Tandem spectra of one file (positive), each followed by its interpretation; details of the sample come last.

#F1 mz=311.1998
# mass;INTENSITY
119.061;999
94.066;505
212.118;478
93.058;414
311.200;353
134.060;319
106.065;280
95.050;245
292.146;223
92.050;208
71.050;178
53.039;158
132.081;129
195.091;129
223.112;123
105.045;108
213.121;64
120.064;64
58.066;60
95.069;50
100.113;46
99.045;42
The ion is C21H27O2+. A better scan would help confirm this. Elutes at 3.3 min.

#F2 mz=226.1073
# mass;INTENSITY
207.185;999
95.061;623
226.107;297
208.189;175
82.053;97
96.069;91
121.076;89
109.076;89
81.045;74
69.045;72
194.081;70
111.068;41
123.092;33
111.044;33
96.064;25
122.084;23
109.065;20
Tentative composition C11H16NO4+. The call may need more than this one scan. Much of the strong signal is not assigned to this ion. Elutes at 3.0 min.

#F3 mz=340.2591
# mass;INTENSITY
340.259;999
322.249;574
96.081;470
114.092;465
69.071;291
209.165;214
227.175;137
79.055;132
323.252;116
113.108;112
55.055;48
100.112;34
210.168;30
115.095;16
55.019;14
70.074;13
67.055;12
The ion is C18H34N3O3+. Elutes at 3.0 min.
Peak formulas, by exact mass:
- 55.055 C4H7+
- 69.071 C5H9+
- 79.055 C6H7+
- 96.081 C6H10N+
- 100.112 C6H14N+
- 113.108 C6H13N2+
- 114.092 C6H12NO+
- 209.165 C12H21N2O+
- 227.175 C12H23N2O2+
- 340.259 C18H34N3O3+ precursor

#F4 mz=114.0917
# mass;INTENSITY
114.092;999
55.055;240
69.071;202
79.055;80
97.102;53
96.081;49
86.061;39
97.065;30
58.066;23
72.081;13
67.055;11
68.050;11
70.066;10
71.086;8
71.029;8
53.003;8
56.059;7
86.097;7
[M+H]+ of C6H11NO; best candidate, uncertain: Caprolactam, OC1=NCCCCC1. Elutes at 3.1 min.
Peak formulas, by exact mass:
- 55.055 C4H7+
- 58.066 C3H8N+
- 67.055 C5H7+
- 68.050 C4H6N+
- 69.071 C5H9+
- 70.066 C4H8N+
- 72.081 C4H10N+
- 79.055 C6H7+
- 86.061 C4H8NO+
- 96.081 C6H10N+
- 97.065 C6H9O+
- 114.092 C6H12NO+ precursor
Ranked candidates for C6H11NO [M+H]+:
- 0.54 Caprolactam, OC1=NCCCCC1
- 0.07 Cyclohexanone oxime, ON=C1CCCCC1
- 0.39 not listed

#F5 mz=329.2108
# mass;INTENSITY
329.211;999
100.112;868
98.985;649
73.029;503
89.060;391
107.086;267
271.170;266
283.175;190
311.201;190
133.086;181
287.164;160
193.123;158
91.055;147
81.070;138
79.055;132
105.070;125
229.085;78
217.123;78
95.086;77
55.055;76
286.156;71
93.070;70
Ion C21H29O3+, likely [M+H]+ of C21H28O3; structure open. Elutes at 3.0 min.
Peak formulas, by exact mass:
- 55.055 C4H7+
- 73.029 C3H5O2+
- 79.055 C6H7+
- 81.070 C6H9+
- 91.055 C7H7+
- 93.070 C7H9+
- 95.086 C7H11+
- 105.070 C8H9+
- 107.086 C8H11+
- 193.123 C12H17O2+
- 217.123 C14H17O2+
- 229.085 C14H13O3+
- 271.170 C18H23O2+
- 311.201 C21H27O2+
- 329.211 C21H29O3+ precursor
Ranked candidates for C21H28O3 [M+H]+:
- 0.13 CCCCCc1cc(O)c2c(c1)OC(C)(C)C1=C2CC(C)CC1=O
- 0.03 CCCCCc1cc(O)c2c(c1)OC(C)(C)C1=C2C(=O)C(C)CC1
- 0.84 not listed

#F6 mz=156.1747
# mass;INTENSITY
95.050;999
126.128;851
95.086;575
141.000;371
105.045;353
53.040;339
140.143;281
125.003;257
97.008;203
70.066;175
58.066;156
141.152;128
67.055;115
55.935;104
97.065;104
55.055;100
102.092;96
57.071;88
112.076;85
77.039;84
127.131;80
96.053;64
Tentative composition C10H22N+. Much of the strong signal is not assigned to this ion. Elutes at 2.9 min.

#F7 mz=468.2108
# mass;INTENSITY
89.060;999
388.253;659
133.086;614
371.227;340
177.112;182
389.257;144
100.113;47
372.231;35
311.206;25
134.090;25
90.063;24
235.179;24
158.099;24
[M+NH4]+ of C16H34O12S; best candidate, uncertain: O=S(=O)(O)OCCOCCOCCOCCOCCOCCOCCOCCO. Elutes at 3.0 min.
Peak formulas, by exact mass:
- 89.060 C4H9O2+
- 133.086 C6H13O3+
- 177.112 C8H17O4+
- 371.227 C16H35O9+
Ranked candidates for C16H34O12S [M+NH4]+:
- 0.63 O=S(=O)(O)OCCOCCOCCOCCOCCOCCOCCOCCO
- 0.37 not listed

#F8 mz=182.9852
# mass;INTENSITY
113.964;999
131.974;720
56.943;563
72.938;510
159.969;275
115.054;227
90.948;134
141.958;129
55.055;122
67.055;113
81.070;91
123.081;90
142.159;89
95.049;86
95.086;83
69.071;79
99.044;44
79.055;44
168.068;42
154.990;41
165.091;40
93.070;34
No annotation. Elutes at 2.9 min.

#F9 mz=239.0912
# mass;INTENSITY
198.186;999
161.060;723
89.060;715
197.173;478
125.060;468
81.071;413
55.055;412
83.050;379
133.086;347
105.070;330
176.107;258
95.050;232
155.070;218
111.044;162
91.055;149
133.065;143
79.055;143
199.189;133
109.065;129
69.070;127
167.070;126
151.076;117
Ion C12H15O5+, likely [M+H]+ of C12H14O5; structure open. Elutes at 3.1 min.
Peak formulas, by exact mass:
- 55.055 C4H7+
- 69.070 C5H9+
- 79.055 C6H7+
- 81.071 C6H9+
- 83.050 C5H7O+
- 89.060 C4H9O2+
- 91.055 C7H7+
- 95.050 C6H7O+
- 105.070 C8H9+
- 109.065 C7H9O+
- 111.044 C6H7O2+
- 125.060 C7H9O2+
- 133.065 C9H9O+
- 151.076 C9H11O2+
- 155.070 C8H11O3+
- 161.060 C10H9O2+
- 167.070 C9H11O3+

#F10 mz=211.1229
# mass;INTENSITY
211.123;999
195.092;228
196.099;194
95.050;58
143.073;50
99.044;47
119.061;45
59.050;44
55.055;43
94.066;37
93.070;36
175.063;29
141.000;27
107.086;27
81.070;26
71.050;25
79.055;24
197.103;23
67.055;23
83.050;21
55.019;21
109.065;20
Tentative composition C14H15N2+. Elutes at 2.9 min.
Peak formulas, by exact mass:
- 55.055 C4H7+
- 67.055 C5H7+
- 79.055 C6H7+
- 81.070 C6H9+
- 93.070 C7H9+
- 94.066 C6H8N+
- 107.086 C8H11+
- 119.061 C7H7N2+
- 143.073 C10H9N+•
- 195.092 C13H11N2+
- 196.099 C13H12N2+•
- 211.123 C14H15N2+ precursor

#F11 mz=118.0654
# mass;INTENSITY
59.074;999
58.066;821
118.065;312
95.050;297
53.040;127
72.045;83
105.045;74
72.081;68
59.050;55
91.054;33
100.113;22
The ion is C8H8N+. Elutes at 3.1 min.

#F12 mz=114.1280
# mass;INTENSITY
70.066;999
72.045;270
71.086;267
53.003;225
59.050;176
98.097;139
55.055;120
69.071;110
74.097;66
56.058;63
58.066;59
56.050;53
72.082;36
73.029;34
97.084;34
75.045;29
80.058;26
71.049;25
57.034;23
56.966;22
Ion C7H16N+, likely [M+H]+ of C7H15N; structure open. A better scan would help confirm this. Elutes at 3.2 min.
Peak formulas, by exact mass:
- 55.055 C4H7+
- 56.050 C3H6N+
- 58.066 C3H8N+
- 69.071 C5H9+
- 70.066 C4H8N+
- 71.086 C5H11+
- 74.097 C4H12N+
- 98.097 C6H12N+
Ranked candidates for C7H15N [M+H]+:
- 0.11 Azocane, C1CCCNCCC1
- 0.05 2,6-Dimethylpiperidine, CC1CCCC(C)N1
- 0.04 2-ethylpiperidine, CCC1CCCCN1
- 0.04 2,4-dimethylpiperidine, CC1CCNC(C)C1
- 0.76 not listed

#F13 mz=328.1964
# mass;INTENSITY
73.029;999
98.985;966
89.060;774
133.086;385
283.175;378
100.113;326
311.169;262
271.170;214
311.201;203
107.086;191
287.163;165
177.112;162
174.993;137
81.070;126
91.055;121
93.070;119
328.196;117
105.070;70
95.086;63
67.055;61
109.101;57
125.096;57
Tentative composition C13H30NO8+. Elutes at 3.1 min.
Peak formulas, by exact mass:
- 67.055 C5H7+
- 73.029 C3H5O2+
- 81.070 C6H9+
- 89.060 C4H9O2+
- 91.055 C7H7+
- 93.070 C7H9+
- 95.086 C7H11+
- 105.070 C8H9+
- 107.086 C8H11+
- 109.101 C8H13+
- 125.096 C8H13O+
- 133.086 C6H13O3+
- 177.112 C8H17O4+
- 283.175 C12H27O7+
- 328.196 C13H30NO8+ precursor

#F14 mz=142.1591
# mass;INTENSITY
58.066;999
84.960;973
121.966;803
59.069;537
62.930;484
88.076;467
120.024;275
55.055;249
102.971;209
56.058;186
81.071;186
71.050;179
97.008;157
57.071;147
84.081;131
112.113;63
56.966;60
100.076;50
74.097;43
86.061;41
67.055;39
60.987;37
The ion is C9H20N+. A better scan would help confirm this. Much of the strong signal is not assigned to this ion. Elutes at 3.2 min.

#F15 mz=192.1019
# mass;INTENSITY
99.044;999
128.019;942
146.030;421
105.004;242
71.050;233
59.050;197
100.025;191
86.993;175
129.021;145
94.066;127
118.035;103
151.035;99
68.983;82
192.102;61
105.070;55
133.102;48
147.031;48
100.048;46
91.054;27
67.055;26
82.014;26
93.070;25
The ion is C11H14NO2+. Elutes at 3.2 min.

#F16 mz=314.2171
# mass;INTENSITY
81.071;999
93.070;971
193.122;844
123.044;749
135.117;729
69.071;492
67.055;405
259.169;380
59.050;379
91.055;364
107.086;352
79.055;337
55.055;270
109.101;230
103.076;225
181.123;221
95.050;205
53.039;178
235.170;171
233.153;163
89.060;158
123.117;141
Likely hexaethylene glycol monomethyl ether, COCCOCCOCCOCCOCCOCCO (C13H28O7, [M+NH4]+). Elutes at 3.1 min.
Peak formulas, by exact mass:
- 53.039 C4H5+
- 55.055 C4H7+
- 59.050 C3H7O+
- 67.055 C5H7+
- 69.071 C5H9+
- 79.055 C6H7+
- 81.071 C6H9+
- 89.060 C4H9O2+
- 91.055 C7H7+
- 93.070 C7H9+
- 95.050 C6H7O+
- 103.076 C5H11O2+ (piece *CCOCCOC)
- 107.086 C8H11+
- 109.101 C8H13+
- 123.044 C7H7O2+
- 123.117 C9H15+
- 135.117 C10H15+
- 181.123 C11H17O2+
Ranked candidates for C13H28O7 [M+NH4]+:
- 0.72 hexaethylene glycol monomethyl ether, COCCOCCOCCOCCOCCOCCO
- 0.28 not listed

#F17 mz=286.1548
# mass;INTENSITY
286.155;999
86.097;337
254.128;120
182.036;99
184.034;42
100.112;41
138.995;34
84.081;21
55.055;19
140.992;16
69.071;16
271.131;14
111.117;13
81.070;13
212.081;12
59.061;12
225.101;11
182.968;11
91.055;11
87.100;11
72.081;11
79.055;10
Tentative composition C16H20N3O2+. Elutes at 3.1 min.
Peak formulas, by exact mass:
- 55.055 C4H7+
- 69.071 C5H9+
- 84.081 C5H10N+
- 86.097 C5H12N+
- 100.112 C6H14N+
- 254.128 C15H16N3O+
- 286.155 C16H20N3O2+ precursor

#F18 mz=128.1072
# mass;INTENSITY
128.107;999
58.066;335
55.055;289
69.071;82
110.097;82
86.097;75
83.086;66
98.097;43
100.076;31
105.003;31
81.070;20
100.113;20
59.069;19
Ion C7H14NO+, likely [M+H]+ of C7H13NO; structure open. Elutes at 2.9 min.
Peak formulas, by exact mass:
- 55.055 C4H7+
- 58.066 C3H8N+
- 69.071 C5H9+
- 81.070 C6H9+
- 83.086 C6H11+
- 86.097 C5H12N+
- 98.097 C6H12N+
- 100.076 C5H10NO+
- 100.113 C6H14N+
- 110.097 C7H12N+
- 128.107 C7H14NO+ precursor
Ranked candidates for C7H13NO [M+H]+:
- 0.07 azepane-1-carbaldehyde, O=CN1CCCCCC1
- 0.03 azocan-2-one, O=C1CCCCCCN1
- 0.90 not listed

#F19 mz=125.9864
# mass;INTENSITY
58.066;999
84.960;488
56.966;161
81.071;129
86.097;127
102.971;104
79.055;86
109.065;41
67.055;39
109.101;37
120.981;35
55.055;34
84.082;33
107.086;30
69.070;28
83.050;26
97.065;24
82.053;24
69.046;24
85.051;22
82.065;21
Unassigned. Elutes at 3.0 min.

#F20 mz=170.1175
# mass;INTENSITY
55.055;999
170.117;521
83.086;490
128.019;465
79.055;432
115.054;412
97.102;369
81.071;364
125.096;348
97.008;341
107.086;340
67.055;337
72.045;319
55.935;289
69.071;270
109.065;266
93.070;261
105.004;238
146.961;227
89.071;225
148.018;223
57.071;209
Ion C9H16NO2+, likely [M+H]+ of C9H15NO2; structure open. Elutes at 2.9 min.
Peak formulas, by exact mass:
- 55.055 C4H7+
- 57.071 C4H9+
- 67.055 C5H7+
- 69.071 C5H9+
- 72.045 C3H6NO+
- 79.055 C6H7+
- 81.071 C6H9+
- 83.086 C6H11+
- 93.070 C7H9+
- 97.102 C7H13+
- 107.086 C8H11+
- 109.065 C7H9O+
- 125.096 C8H13O+
- 170.117 C9H16NO2+ precursor

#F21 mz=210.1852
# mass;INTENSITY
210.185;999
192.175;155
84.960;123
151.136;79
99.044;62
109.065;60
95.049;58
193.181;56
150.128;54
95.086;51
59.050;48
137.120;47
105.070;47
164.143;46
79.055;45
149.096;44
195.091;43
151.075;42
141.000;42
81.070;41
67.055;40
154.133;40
Tentative composition C13H24NO+. Elutes at 3.1 min.
Peak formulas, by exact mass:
- 59.050 C3H7O+
- 67.055 C5H7+
- 79.055 C6H7+
- 81.070 C6H9+
- 95.049 C6H7O+
- 95.086 C7H11+
- 105.070 C8H9+
- 109.065 C7H9O+
- 150.128 C10H16N+
- 164.143 C11H18N+
- 192.175 C13H22N+
- 210.185 C13H24NO+ precursor

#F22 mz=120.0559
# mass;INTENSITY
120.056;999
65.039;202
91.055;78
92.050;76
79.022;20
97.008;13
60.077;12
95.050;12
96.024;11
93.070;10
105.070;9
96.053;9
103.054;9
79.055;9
[M+H]+ of C6H5N3; best candidate, uncertain: Benzotriazole, c1ccc2n[nH]nc2c1. The call may need more than this one scan. Elutes at 2.9 min.
Peak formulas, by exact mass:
- 65.039 C5H5+
- 120.056 C6H6N3+ precursor
Ranked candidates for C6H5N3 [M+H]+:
- 0.58 Benzotriazole, c1ccc2n[nH]nc2c1
- 0.42 not listed

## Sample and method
Source given for the study: Water
Study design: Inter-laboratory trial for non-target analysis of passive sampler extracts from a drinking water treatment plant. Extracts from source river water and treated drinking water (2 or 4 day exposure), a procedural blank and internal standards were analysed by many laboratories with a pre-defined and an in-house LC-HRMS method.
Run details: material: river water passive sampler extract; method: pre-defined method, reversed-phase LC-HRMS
